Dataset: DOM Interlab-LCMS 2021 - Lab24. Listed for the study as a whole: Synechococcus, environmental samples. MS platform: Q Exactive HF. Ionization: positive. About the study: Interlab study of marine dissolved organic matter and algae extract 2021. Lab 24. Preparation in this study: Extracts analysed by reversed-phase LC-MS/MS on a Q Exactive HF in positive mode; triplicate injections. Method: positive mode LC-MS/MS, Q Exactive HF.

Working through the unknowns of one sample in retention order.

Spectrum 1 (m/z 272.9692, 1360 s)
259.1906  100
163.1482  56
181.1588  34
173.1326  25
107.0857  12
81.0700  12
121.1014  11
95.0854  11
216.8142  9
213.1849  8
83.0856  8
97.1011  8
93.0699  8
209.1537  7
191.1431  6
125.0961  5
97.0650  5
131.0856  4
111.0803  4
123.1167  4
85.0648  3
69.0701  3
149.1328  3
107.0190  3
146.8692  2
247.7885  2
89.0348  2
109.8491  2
No formula scored well. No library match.

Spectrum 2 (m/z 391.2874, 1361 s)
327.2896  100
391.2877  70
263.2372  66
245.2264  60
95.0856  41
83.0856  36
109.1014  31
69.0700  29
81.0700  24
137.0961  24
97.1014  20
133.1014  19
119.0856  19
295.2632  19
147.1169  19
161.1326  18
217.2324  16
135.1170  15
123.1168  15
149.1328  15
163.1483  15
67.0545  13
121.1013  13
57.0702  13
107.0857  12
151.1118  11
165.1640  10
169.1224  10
Small ions: 169.1224 C10H17O2+, 165.1640 C12H21+, 163.1483 C12H19+, 161.1326 C12H17+, 151.1118 C10H15O+, 149.1328 C11H17+, 147.1169 C11H15+, 137.0961 C9H13O+, 135.1170 C10H15+, 133.1014 C10H13+, 123.1168 C9H15+, 121.1013 C9H13+, 119.0856 C9H11+, 109.1014 C8H13+, 107.0857 C8H11+, 97.1014 C7H13+, 95.0856 C7H11+, 83.0856 C6H11+, 81.0700 C6H9+, 69.0700 C5H9+, 67.0545 C5H7+, 57.0702 C4H9+. Tentative formulas, best first: C21H43O4S+, score 0.31. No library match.

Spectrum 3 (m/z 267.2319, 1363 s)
217.1953  100 C16H25+ (CH6O2 lost)
235.2060  68 C16H27O+ (CH4O lost)
95.0856  44 C7H11+ (C10H20O2 lost)
133.1014  36 C10H13+ (C7H18O2 lost)
81.0700  35 C6H9+ (C11H22O2 lost)
69.0700  35 C5H9+ (C12H22O2 lost)
109.1014  31 C8H13+ (C9H18O2 lost)
161.1327  30
83.0857  28 C6H11+ (C11H20O2 lost)
135.1170  25 C10H15+ (C7H16O2 lost)
119.0858  24 C9H11+ (C8H20O2 lost)
147.1169  24
235.1695  23
97.1012  23 C7H13+ (C10H18O2 lost)
189.1636  17 C14H21+ (C3H10O2 lost)
151.1481  16 C11H19+ (C6H12O2 lost)
107.0856  16 C8H11+ (C9H20O2 lost)
93.0699  16 C7H9+ (C10H22O2 lost)
175.1480  16
123.1168  16 C9H15+ (C8H16O2 lost)
67.0544  15 C5H7+
121.1013  14 C9H13+ (C8H18O2 lost)
151.1115  14 C10H15O+ (C7H16O lost)
111.1169  13 C8H15+ (C9H16O2 lost)
137.0961  12 C9H13O+ (C8H18O lost)
55.0546  12 C4H7+
137.1326  11 C10H17+ (C7H14O2 lost)
105.0701  11 C8H9+ (C9H22O2 lost)
A weak lead: FA 16:1;O methyl ester, C17H32O3, [M+H-H2O]+.

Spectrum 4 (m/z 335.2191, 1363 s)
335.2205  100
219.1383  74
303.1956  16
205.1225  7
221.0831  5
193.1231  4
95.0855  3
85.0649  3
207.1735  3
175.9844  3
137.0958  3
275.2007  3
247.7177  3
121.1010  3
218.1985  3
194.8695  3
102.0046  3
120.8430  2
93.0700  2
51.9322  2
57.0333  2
Ion formula C18H32NaO4+; adduct and structure open. Another ion of the same compound would help confirm this.

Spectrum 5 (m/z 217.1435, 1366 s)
125.0962  100 C8H13O+ (C3H8O3 lost)
203.1279  100 C10H19O4+ (CH2 lost)
97.1013  42 C7H13+ (C4H8O4 lost)
153.0911  26 C9H13O2+ (C2H8O2 lost)
135.0806  24 C9H11O+ (C2H10O3 lost)
107.0856  21 C8H11+ (C3H10O4 lost)
173.0810  21 C8H13O4+ (C3H8 lost)
155.0705  17 C8H11O3+ (C3H10O lost)
111.1169  12 C8H15+ (C3H6O4 lost)
157.1225  12 C9H17O2+ (C2H4O2 lost)
83.0855  10 C6H11+ (C5H10O4 lost)
139.1121  8 C9H15O+ (C2H6O3 lost)
111.0441  8 C6H7O2+ (C5H14O2 lost)
171.1016  7 C9H15O3+ (C2H6O lost)
67.0544  6 C5H7+ (C6H14O4 lost)
147.1169  6
69.0700  6 C5H9+ (C6H12O4 lost)
161.1324  6
121.1012  6 C9H13+ (C2H8O4 lost)
55.0546  5 C4H7+ (C7H14O4 lost)
135.1172  5 C10H15+ (CH6O4 lost)
93.0699  5 C7H9+ (C4H12O4 lost)
119.0855  5 C9H11+ (C2H10O4 lost)
217.1441  4 precursor
109.1012  4 C8H13+ (C3H8O4 lost)
133.1013  4
129.0546  4
101.0595  3
[M+H]+ of C11H20O4; a weak lead is Dimethyl azelate, COC(=O)CCCCCCCC(=O)OC or something close to it. Likely class: Fatty Acyls.
Ranked candidates for C11H20O4 [M+H]+: Dimethyl azelate, COC(=O)CCCCCCCC(=O)OC (0.40) | 10-Methoxy-10-oxodecanoic acid, COC(=O)CCCCCCCCC(=O)O (0.04) | something else (0.56)

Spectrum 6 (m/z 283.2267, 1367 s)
251.2008  100 C16H27O2+ (CH4O lost)
113.0961  46 C7H13O+ (C10H18O2 lost)
125.0962  46 C8H13O+ (C9H18O2 lost)
109.1013  28 C8H13+ (C9H18O3 lost)
95.0856  26 C7H11+ (C10H20O3 lost)
155.1067  25 C9H15O2+ (C8H16O lost)
233.1902  23 C16H25O+ (CH6O2 lost)
97.1014  21 C7H13+ (C10H18O3 lost)
85.1012  21 C6H13+ (C11H18O3 lost)
283.2271  20 precursor
121.1011  20 C9H13+ (C8H18O3 lost)
81.0699  20 C6H9+
215.1796  18 C16H23+ (CH8O3 lost)
223.2058  12 C15H27O+ (C2H4O2 lost)
205.1954  12 C15H25+ (C2H6O3 lost)
135.1168  11 C10H15+ (C7H16O3 lost)
107.0854  11 C8H11+ (C9H20O3 lost)
123.1170  11 C9H15+ (C8H16O3 lost)
67.0543  11 C5H7+
83.0856  10 C6H11+
93.0700  9 C7H9+ (C10H22O3 lost)
141.1275  8 C9H17O+ (C8H14O2 lost)
203.1275  8
217.7742  7
135.0805  7 C9H11O+ (C8H20O2 lost)
153.1278  6 C10H17O+ (C7H14O2 lost)
149.1328  6 C11H17+ (C6H14O3 lost)
133.1012  6 C10H13+ (C7H18O3 lost)
A weak lead: FA 16:2;O methyl ester, C17H30O3, [M+H]+.

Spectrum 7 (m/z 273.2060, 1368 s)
259.1906  100 C14H27O4+ (CH2 lost)
163.1482  59 C12H19+ (C3H10O4 lost)
181.1587  36 C12H21O+ (C3H8O3 lost)
173.1327  24 C13H17+ (C2H12O4 lost)
107.0856  13 C8H11+ (C7H18O4 lost)
81.0699  12 C6H9+ (C9H20O4 lost)
213.1850  11 C13H25O2+ (C2H4O2 lost)
95.0856  10 C7H11+ (C8H18O4 lost)
121.1012  10 C9H13+ (C6H16O4 lost)
191.1430  10 C13H19O+ (C2H10O3 lost)
227.1644  10 C13H23O3+ (C2H6O lost)
83.0856  8 C6H11+ (C9H18O4 lost)
97.1012  8 C7H13+ (C8H16O4 lost)
209.1539  8 C13H21O2+ (C2H8O2 lost)
109.1012  6 C8H13+ (C7H16O4 lost)
125.0961  5 C8H13O+ (C7H16O3 lost)
111.0805  5 C7H11O+ (C8H18O3 lost)
97.0649  5 C6H9O+ (C9H20O3 lost)
131.0857  4 C10H11+ (C5H18O4 lost)
93.0700  4 C7H9+ (C8H20O4 lost)
123.1170  4
241.1803  4
85.0648  4
161.0810  3
135.1170  3
69.0699  3
149.1326  3
67.0544  2
Likely formula C15H28O4 ([M+H]+, ion C15H29O4+).
Ranked candidates for C15H28O4 [M+H]+: Dimethyl brassylate, COC(=O)CCCCCCCCCCCC(=O)OC (0.15) | something else (0.85)

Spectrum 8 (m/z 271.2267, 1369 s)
257.2114  100 C15H29O3+ (CH2 lost)
193.1952  79 C14H25+ (C2H6O3 lost)
109.1013  77 C8H13+ (C8H18O3 lost)
95.0856  75 C7H11+ (C9H20O3 lost)
203.1796  60 C15H23+ (CH8O3 lost)
221.1900  57 C15H25O+ (CH6O2 lost)
123.1169  54 C9H15+ (C7H16O3 lost)
239.2004  51 C15H27O2+ (CH4O lost)
97.1012  39 C7H13+ (C9H18O3 lost)
211.2055  39 C14H27O+ (C2H4O2 lost)
137.1326  37 C10H17+ (C6H14O3 lost)
81.0699  32 C6H9+ (C10H22O3 lost)
83.0856  30 C6H11+ (C10H20O3 lost)
111.1168  27 C8H15+ (C8H16O3 lost)
69.0700  27 C5H9+
147.1169  22 C11H15+ (C5H16O3 lost)
133.1012  21 C10H13+ (C6H18O3 lost)
218.2614  21
135.1167  20 C10H15+ (C6H16O3 lost)
151.1119  20
107.0856  19 C8H11+ (C8H20O3 lost)
179.1796  18 C13H23+ (C3H8O3 lost)
121.1012  16 C9H13+ (C7H18O3 lost)
57.0702  15 C4H9+
99.0805  15 C6H11O+ (C10H20O2 lost)
71.0856  15 C5H11+
271.2245  14 precursor
137.0963  13 C9H13O+ (C7H18O2 lost)
Likely formula C16H30O3 ([M+H]+, ion C16H31O3+).

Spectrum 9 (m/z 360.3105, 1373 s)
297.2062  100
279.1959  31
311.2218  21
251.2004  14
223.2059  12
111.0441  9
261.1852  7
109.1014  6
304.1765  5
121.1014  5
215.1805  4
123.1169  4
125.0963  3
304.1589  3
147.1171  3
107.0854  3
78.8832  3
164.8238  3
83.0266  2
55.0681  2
Small ions: 111.0441 C6H7O2+, 109.1014 C8H13+. No formula scored well. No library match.

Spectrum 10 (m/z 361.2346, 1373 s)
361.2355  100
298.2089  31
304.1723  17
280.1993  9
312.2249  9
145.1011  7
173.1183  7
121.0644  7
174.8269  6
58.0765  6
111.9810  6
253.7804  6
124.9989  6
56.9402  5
Ion formula C20H34NaO4+; adduct and structure open. Another ion of the same compound would help confirm this.

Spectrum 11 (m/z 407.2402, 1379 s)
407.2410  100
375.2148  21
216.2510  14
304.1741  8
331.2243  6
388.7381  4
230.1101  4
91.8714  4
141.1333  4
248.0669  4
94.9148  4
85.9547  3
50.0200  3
Tentative composition C21H36NaO6+. Another ion of the same compound would help confirm this.

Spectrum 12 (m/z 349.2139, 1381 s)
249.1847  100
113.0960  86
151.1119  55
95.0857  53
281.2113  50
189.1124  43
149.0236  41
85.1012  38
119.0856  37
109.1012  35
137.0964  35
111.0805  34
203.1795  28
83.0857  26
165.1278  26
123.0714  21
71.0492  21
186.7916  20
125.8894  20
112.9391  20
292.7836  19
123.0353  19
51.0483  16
Tentative formulas, best first: C17H34O5P+, score 0.57. If right, neutral C17H33O5P, [M+H]+. If C17H34O5P+: fragments: 249.1847 C16H25O2+, 203.1795 C15H23+, 165.1278 C11H17O+, 151.1119 C10H15O+, 137.0964 C9H13O+, 119.0856 C9H11+, 113.0960 C7H13O+, 111.0805 C7H11O+, 109.1012 C8H13+, 95.0857 C7H11+, 85.1012 C6H13+, 83.0857 C6H11+, 71.0492 C4H7O+. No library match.

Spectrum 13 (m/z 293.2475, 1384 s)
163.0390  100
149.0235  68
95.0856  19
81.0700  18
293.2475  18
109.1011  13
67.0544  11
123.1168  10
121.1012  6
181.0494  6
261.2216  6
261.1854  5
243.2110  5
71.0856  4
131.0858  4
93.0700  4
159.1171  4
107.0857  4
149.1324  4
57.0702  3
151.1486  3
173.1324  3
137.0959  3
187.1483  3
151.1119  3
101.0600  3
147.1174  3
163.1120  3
Ion formula C19H33O2+; adduct and structure open. Much of the strong signal is not assigned to this ion.

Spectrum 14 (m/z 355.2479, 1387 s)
291.1957  100 C18H27O3+ (C2H8O2 lost)
323.2218  70 C19H31O4+ (CH4O lost)
263.2007  19 C17H27O2+ (C3H8O3 lost)
217.0935  9
273.1852  8 C18H25O2+ (C2H10O3 lost)
181.1224  7 C11H17O2+ (C9H18O3 lost)
193.1228  6 C12H17O2+ (C8H18O3 lost)
97.1013  5 C7H13+
165.0912  5 C10H13O2+ (C10H22O3 lost)
217.0804  5
113.0963  5 C7H13O+
95.0856  5 C7H11+
123.0807  5 C8H11O+
125.0963  4 C8H13O+
121.1012  4 C9H13+
355.2464  4 precursor
81.0700  4
119.0857  4
175.1479  4
109.1012  4
304.1774  3
291.2318  3
246.8660  3
329.9500  3
112.0824  3
179.1068  3
207.1374  3
107.0859  3
Likely formula C20H34O5 ([M+H]+, ion C20H35O5+).

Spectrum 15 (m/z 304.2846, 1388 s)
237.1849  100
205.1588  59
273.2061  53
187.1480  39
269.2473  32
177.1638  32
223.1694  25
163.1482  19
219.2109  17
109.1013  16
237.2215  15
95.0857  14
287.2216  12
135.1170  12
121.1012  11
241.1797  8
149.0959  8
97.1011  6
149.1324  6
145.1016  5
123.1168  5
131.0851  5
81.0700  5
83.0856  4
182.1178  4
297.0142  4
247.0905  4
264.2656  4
Ion formula C17H38NO3+; adduct and structure open. Another ion of the same compound would help confirm this. Much of the strong signal is not assigned to this ion.

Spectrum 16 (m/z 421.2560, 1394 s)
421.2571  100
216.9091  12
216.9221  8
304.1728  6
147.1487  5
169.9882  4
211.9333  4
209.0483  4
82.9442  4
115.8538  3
Tentative composition C22H38NaO6+. Another ion of the same compound would help confirm this.

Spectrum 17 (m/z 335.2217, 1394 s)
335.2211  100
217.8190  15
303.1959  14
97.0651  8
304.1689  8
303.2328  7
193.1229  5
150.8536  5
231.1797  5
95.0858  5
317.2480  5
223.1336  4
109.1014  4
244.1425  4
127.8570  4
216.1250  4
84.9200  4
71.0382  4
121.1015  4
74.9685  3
Ion formula C20H31O4+; adduct and structure open. A better scan would help confirm this.

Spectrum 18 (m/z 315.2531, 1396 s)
251.2009  100 C16H27O2+ (C2H8O2 lost)
83.0855  77 C6H11+
97.1013  68 C7H13+
95.0857  55 C7H11+
187.1328  50 C10H19O3+ (C8H16O lost)
125.0961  39 C8H13O+ (C10H22O3 lost)
137.0961  39 C9H13O+ (C9H22O3 lost)
109.1012  39 C8H13+
115.1118  39 C7H15O+
155.1064  35 C9H15O2+ (C9H20O2 lost)
203.1276  33 C10H19O4+ (C8H16 lost)
123.0804  31 C8H11O+ (C10H24O3 lost)
233.1899  27 C16H25O+ (C2H10O3 lost)
135.1169  26 C10H15+ (C8H20O4 lost)
121.1013  26 C9H13+ (C9H22O4 lost)
81.0700  26 C6H9+
141.0909  24 C8H13O2+ (C10H22O2 lost)
189.1123  22 C9H17O4+ (C9H18 lost)
304.1720  21
129.1273  21 C8H17O+ (C10H18O3 lost)
113.0962  21 C7H13O+
283.2259  20
119.0855  19 C9H11+ (C9H24O4 lost)
169.1225  18 C10H17O2+ (C8H18O2 lost)
99.0803  17 C6H11O+
55.0545  17 C4H7+
157.0860  16 C8H13O3+ (C10H22O lost)
107.0856  16 C8H11+
Likely formula C18H34O4 ([M+H]+, ion C18H35O4+).

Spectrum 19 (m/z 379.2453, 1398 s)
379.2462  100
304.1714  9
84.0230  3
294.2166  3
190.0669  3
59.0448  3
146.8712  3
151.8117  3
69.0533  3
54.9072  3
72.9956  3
Tentative composition C20H36NaO5+. Another ion of the same compound would help confirm this.
